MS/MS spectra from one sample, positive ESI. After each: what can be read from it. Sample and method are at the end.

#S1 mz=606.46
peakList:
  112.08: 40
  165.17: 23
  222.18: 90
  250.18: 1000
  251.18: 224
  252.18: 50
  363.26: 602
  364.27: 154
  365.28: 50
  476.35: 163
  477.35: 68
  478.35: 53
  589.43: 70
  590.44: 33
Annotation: [M+H]+ of C33H59N5O5; a weak lead is dragonamide B, C#CCCCCC(C)C(=O)N(C)C(C(=O)N(C)C(C(=O)N(C)C(C(=O)N(C)C(C(N)=O)C(C)C)C(C)C)C(C)C)C(C)C or something close to it. (p = 0.51). Observed at 4.8 min.
Chance of each structure: dragonamide B, C#CCCCCC(C)C(=O)N(C)C(C(=O)N(C)C(C(=O)N(C)C(C(=O)N(C)C(C(N)=O)C(C)C)C(C)C)C(C)C)C(C)C as [M+H]+ 0.51; C#CCCCCC(C)C(=O)N(C)C(C(=O)N(C)C(C(=O)N(C)C(C(=O)N1CCCC1C(C)=O)C(C)C)C(C)C)C(C)C as [M+NH4]+ (in silico) 0.06; other 0.43

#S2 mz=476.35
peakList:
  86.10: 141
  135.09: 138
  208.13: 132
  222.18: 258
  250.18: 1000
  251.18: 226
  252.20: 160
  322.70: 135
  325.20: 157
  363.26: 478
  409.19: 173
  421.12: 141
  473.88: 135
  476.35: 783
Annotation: Ion C27H46N3O4+, likely [M+H]+ of C27H45N3O4; structure open. A better scan would help confirm this. (p = 0.75). Observed at 4.9 min.
Chance of each structure for C27H45N3O4 [M+H]+: C#CCCCCC(C)C(=O)N(C)C(C(=O)N(C)C(C(=O)N1CCCC1C(C)=O)C(C)C)C(C)C (in silico) 0.15; other 0.85

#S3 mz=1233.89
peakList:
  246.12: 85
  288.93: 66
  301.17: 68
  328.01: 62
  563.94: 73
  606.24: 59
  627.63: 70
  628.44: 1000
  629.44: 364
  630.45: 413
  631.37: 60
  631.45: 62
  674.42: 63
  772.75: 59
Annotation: The ion is C66H118N10NaO10+. This ion alone may not settle the call. Observed at 4.9 min.

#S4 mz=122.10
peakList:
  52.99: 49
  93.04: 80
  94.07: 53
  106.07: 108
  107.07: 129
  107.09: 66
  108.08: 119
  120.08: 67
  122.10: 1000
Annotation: Tentative composition C8H12N+. A better scan would help confirm this. Observed at 5.9 min.

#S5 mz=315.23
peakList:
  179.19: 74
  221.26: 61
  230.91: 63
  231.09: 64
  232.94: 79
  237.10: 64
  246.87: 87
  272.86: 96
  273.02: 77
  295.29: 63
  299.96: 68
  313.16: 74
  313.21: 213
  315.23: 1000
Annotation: Tentative composition C14H32N2NaO4+. This ion alone may not settle the call. Observed at 7.6 min.

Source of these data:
Source: Cyanobacteria
Acquired on: maXis
Preparation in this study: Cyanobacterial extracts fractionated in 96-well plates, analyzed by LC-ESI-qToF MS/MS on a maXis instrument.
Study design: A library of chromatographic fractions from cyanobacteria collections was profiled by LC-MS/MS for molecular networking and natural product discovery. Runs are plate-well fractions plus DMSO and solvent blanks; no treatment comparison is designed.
Method: LC-ESI-qToF MS/MS, maXis
Dataset: Cyanobacteria
